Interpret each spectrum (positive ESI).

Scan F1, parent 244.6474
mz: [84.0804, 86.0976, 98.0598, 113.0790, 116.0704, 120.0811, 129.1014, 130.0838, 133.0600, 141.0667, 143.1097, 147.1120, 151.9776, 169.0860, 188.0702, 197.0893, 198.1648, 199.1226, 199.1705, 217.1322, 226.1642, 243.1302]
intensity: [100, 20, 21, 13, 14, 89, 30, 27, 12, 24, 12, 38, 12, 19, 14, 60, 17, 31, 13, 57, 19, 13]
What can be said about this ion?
Unassigned. Retention 0.8 min.

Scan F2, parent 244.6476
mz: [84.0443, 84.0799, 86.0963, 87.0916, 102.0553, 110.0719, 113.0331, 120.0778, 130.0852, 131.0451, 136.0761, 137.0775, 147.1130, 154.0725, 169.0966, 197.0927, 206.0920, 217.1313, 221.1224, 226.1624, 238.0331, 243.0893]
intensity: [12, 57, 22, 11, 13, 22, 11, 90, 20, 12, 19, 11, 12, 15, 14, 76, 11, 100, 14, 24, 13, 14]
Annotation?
Not annotated. Retention 0.8 min.

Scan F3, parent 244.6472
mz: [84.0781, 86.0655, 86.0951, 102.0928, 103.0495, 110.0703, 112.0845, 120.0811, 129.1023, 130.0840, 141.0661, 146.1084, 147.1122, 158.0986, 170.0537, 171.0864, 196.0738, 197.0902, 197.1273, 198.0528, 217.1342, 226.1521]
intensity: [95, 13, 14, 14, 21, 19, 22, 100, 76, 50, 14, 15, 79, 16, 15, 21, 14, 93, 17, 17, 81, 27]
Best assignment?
No confident match or formula. Retention 0.8 min.

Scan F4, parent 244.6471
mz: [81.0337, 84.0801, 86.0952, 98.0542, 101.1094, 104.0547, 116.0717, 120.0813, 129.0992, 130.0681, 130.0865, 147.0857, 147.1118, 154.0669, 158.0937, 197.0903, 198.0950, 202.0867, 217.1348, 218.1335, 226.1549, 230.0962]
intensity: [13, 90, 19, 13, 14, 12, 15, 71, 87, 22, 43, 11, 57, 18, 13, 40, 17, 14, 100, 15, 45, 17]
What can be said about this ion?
No annotation. Retention 0.8 min.

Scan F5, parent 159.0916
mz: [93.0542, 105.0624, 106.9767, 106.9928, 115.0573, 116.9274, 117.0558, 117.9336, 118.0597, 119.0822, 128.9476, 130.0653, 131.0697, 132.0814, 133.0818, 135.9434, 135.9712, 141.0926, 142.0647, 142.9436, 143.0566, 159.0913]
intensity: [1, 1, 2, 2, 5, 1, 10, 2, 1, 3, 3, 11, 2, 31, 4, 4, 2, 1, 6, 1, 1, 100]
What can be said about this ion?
Ion formula C10H11N2+; adduct and structure open. A better scan would help confirm this. (p = 0.98). Retention 0.8 min.
Peak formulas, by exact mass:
159.0913 C10H11N2+ precursor
142.0647 C10H8N+ (loss of NH3)
132.0814 C9H10N+ (loss of HCN)
130.0653 C9H8N+ (loss of CH3N)
117.0558 C8H7N+•
Chance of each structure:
1,2,3,4-tetrahydropyrrolo[2,3-b]indole, c1ccc2c3c([nH]c2c1)NCC3 as [M+H]+, p=0.17
2-amino-1-(1H-indol-3-yl)ethanol, NCC(O)c1c[nH]c2ccccc12 as [M+H-H2O]+, p=0.03
other, p=0.80

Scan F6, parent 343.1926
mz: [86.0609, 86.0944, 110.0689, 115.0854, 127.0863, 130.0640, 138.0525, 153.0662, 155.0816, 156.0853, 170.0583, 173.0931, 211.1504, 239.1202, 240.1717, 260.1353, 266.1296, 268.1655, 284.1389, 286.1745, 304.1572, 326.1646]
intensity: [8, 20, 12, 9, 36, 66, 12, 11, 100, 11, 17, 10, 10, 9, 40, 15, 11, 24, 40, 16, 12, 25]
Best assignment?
Neutral losses: NH3 to 326.1646, C5H8O4 to 211.1504. By mass alone: 115.0854 C5H11N2O+, 86.0609 C4H8NO+. Retention 0.8 min.

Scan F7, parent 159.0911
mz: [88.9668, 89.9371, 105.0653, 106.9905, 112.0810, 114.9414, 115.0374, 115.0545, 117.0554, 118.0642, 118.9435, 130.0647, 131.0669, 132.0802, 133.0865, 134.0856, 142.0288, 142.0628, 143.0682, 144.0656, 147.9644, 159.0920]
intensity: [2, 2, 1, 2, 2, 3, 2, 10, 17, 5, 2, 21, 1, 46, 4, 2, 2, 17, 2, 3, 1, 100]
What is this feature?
C10H11N2+; most likely C10H10N2 as [M+H]+. No structure assigned. A better scan would help confirm this. (p = 0.93). Retention 0.8 min.
Peak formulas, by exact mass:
159.0920 C10H11N2+ precursor
132.0802 C9H10N+ (loss of HCN)
130.0647 C9H8N+ (loss of CH3N)
118.0642 C8H8N+ (loss of C2H3N)
115.0545 C9H7+ (loss of CH4N2)

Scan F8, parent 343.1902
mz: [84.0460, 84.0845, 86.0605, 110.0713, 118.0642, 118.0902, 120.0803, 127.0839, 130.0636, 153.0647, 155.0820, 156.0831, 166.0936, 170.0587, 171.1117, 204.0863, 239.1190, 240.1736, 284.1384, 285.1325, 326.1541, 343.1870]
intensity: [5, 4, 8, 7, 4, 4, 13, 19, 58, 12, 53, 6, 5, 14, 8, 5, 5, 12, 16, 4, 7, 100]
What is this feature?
By mass alone: 118.0642 C8H8N+, 86.0605 C4H8NO+. Retention 0.8 min.

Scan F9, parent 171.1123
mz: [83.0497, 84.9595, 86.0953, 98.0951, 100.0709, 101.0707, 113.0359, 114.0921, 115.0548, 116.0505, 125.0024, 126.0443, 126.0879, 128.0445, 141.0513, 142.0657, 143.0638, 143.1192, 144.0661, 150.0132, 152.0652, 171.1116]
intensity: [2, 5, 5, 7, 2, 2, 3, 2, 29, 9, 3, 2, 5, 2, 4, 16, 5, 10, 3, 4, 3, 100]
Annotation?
Ion formula C8H15N2O2+; adduct and structure open. A better scan would help confirm this. Retention 0.9 min.

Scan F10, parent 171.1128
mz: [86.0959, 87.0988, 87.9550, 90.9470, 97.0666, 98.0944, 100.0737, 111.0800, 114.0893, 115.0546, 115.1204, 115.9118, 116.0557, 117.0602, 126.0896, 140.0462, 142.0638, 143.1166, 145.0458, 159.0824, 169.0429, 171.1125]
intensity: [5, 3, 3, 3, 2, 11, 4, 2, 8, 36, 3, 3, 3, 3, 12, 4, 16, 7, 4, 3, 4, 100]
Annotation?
Ion formula C8H15N2O2+; adduct and structure open. A better scan would help confirm this. Retention 0.9 min.

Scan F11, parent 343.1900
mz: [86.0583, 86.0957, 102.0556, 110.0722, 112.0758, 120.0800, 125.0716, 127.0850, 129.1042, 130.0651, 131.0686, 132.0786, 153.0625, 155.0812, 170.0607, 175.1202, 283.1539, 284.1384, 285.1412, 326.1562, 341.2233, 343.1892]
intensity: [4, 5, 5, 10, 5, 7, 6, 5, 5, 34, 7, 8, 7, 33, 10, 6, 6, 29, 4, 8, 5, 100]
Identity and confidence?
Best ion formula, uncertain: C17H23N6O2+. A better scan would help confirm this. (p = 0.60). Retention 0.9 min.
Peak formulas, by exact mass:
343.1892 C17H23N6O2+ precursor
284.1384 C16H18N3O2+ (loss of CH5N3)
283.1539 C16H19N4O+ (loss of CH4N2O)
155.0812 C7H11N2O2+ (loss of C10H12N4)
130.0651 C9H8N+
125.0716 C6H9N2O+
112.0758 C6H10NO+
102.0556 C4H8NO2+
86.0957 C5H12N+
Chance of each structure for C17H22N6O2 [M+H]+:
NC(N)=NCCCC1NC(=O)C(Cc2c[nH]c3ccccc23)NC1=O, p=0.33
other, p=0.67

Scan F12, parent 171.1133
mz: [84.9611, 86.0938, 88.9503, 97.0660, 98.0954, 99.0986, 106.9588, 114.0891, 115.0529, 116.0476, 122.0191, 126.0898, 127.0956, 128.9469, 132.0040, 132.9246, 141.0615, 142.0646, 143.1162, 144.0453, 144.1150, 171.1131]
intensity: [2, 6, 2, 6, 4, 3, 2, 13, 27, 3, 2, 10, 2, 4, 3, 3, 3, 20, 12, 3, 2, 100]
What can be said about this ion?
Ion formula C8H15N2O2+; adduct and structure open. A better scan would help confirm this. Retention 0.9 min.

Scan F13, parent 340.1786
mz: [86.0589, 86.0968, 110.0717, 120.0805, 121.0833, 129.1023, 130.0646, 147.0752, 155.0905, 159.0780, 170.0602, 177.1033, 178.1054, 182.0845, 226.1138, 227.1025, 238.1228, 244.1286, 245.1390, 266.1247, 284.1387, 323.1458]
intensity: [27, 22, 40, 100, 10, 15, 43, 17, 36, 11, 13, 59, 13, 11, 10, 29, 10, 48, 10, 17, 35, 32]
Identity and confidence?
[M+H]+ of C18H21N5O2; best candidate, uncertain: Alogliptin, Cn1c(=O)cc(N2CCCC(N)C2)n(Cc2ccccc2C#N)c1=O. A better scan would help confirm this. (p = 0.51). Retention 0.9 min.
Peak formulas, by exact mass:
284.1387 C16H18N3O2+ (loss of C2H4N2)
245.1390 C13H17N4O+ (loss of C5H5NO)
238.1228 C16H16NO+ (loss of C2H6N4O)
182.0845 C12H10N2+•
170.0602 C11H8NO+ (loss of C7H14N4O)
159.0780 C9H9N3+•
130.0646 C9H8N+
129.1023 C6H13N2O+
110.0717 C5H8N3+
86.0968 C5H12N+
86.0589 C4H8NO+
Chance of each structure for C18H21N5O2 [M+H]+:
Alogliptin, Cn1c(=O)cc(N2CCCC(N)C2)n(Cc2ccccc2C#N)c1=O, p=0.51
other, p=0.49

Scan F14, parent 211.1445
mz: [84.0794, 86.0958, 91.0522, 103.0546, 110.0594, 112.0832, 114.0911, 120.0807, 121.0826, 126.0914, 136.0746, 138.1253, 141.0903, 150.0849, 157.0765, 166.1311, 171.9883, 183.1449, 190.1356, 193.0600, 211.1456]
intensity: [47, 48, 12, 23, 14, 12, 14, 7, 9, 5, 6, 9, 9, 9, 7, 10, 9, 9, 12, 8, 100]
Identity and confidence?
By mass alone: 126.0914 C7H12NO+, 103.0546 C8H7+, 86.0958 C5H12N+, 84.0794 C5H10N+. Often a marker: 86.0958 (leucine or isoleucine immonium), 84.0794 (lysine or pipecolate immonium); isomers are possible. Candidate ion formulas, none certain: C11H19N2O2+, score 0.25. Retention 0.9 min.

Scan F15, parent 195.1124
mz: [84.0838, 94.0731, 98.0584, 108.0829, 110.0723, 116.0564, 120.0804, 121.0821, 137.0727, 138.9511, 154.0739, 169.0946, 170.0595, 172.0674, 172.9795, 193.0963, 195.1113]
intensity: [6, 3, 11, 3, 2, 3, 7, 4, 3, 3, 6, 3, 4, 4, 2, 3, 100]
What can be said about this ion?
Best ion formula, uncertain: C10H15N2O2+. Retention 0.9 min.

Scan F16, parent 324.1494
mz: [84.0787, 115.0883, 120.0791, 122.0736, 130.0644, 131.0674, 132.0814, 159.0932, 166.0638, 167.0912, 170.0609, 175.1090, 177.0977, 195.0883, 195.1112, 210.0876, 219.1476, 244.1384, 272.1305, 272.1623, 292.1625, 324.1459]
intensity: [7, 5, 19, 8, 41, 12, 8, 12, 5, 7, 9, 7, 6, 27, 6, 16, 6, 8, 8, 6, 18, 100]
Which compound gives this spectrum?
By mass alone: 132.0814 C9H10N+, 130.0644 C9H8N+. Often a marker: 130.0644 (indole methylene); isomers are possible. Retention 0.9 min.

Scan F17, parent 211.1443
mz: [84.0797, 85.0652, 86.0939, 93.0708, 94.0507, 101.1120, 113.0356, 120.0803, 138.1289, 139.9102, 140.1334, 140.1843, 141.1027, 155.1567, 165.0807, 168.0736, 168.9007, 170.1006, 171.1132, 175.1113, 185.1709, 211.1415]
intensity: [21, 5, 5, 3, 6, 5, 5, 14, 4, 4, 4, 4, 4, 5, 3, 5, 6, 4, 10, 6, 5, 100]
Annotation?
C11H19N2O2+; most likely C11H18N2O2 as [M+H]+. No structure assigned. Retention 0.9 min.

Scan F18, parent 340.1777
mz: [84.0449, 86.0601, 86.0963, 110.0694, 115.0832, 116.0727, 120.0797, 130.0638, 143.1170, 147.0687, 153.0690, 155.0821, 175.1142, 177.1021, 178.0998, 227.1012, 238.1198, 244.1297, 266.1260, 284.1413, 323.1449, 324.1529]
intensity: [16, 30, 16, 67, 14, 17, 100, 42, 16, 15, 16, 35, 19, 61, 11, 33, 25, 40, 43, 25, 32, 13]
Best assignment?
[M+H]+ of C18H21N5O2; best candidate, uncertain: Alogliptin, Cn1c(=O)cc(N2CCCC(N)C2)n(Cc2ccccc2C#N)c1=O. A better scan would help confirm this. (p = 0.53). Retention 0.9 min.
Peak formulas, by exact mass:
266.1260 C16H16N3O+ (loss of C2H6N2O)
244.1297 C13H16N4O+•
177.1021 C10H13N2O+ (loss of C8H9N3O)
153.0690 C12H9+ (loss of C6H13N5O2)
143.1170 C7H15N2O+ (loss of C11H7N3O)
130.0638 C9H8N+
86.0963 C5H12N+
86.0601 C4H8NO+
84.0449 C4H6NO+
Chance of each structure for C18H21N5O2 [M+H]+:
Alogliptin, Cn1c(=O)cc(N2CCCC(N)C2)n(Cc2ccccc2C#N)c1=O, p=0.53
other, p=0.47

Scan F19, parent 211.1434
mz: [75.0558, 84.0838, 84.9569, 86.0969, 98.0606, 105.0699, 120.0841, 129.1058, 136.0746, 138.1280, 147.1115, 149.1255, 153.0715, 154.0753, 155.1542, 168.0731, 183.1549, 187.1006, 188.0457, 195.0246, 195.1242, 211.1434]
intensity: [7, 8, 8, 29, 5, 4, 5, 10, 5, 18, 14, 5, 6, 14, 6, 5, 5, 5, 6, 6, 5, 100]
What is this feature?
C11H19N2O2+; most likely C11H18N2O2 as [M+H]+. No structure assigned. Retention 0.9 min.

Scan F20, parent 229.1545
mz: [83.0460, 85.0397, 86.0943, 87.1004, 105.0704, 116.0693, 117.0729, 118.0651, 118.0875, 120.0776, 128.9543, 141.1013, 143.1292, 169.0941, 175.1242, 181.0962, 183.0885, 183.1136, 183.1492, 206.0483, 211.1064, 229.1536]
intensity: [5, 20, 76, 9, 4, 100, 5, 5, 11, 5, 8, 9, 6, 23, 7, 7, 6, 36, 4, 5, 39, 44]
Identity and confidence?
Ion formula C11H21N2O3+; adduct and structure open. A better scan would help confirm this. Retention 0.9 min.

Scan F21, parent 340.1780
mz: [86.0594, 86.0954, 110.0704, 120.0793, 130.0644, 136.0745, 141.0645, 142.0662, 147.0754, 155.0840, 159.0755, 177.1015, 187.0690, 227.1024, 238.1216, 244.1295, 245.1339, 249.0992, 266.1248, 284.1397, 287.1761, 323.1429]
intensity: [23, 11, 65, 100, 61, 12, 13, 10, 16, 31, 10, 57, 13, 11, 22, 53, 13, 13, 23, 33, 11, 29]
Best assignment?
[M+H]+ of C18H21N5O2; best candidate, uncertain: Alogliptin, Cn1c(=O)cc(N2CCCC(N)C2)n(Cc2ccccc2C#N)c1=O. A better scan would help confirm this. (p = 0.51). Retention 0.9 min.
Peak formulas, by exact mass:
284.1397 C16H18N3O2+ (loss of C2H4N2)
249.0992 C14H11N5+•
244.1295 C13H16N4O+•
238.1216 C16H16NO+ (loss of C2H6N4O)
177.1015 C10H13N2O+ (loss of C8H9N3O)
155.0840 C12H11+ (loss of C6H11N5O2)
141.0645 C6H9N2O2+ (loss of C12H13N3)
136.0745 C8H10NO+
130.0644 C9H8N+
110.0704 C5H8N3+
86.0954 C5H12N+
86.0594 C4H8NO+
Chance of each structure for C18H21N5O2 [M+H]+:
Alogliptin, Cn1c(=O)cc(N2CCCC(N)C2)n(Cc2ccccc2C#N)c1=O, p=0.51
other, p=0.49

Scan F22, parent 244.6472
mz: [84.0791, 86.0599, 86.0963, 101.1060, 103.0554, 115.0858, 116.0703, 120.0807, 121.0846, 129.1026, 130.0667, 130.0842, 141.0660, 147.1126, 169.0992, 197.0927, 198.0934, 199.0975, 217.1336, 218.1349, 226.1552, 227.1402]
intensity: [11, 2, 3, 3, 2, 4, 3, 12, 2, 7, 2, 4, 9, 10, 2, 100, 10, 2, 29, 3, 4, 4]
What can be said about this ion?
Not annotated. Retention 0.9 min.

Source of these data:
Source given for the study: Homo sapiens
Mass spectrometer: maXis
Preparation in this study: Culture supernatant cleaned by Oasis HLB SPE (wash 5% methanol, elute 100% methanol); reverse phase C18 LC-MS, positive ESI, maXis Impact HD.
This injection: method: C18 reverse phase, positive ESI, maXis Impact HD; medium: brain heart infusion broth; strain: Gardnerella vaginalis JCP8017B; material: culture supernatant; setting: anaerobic; extract: SPE, 100% methanol elution
Project: HMP cultures full set
Keywords: bacteria, cultures, gut
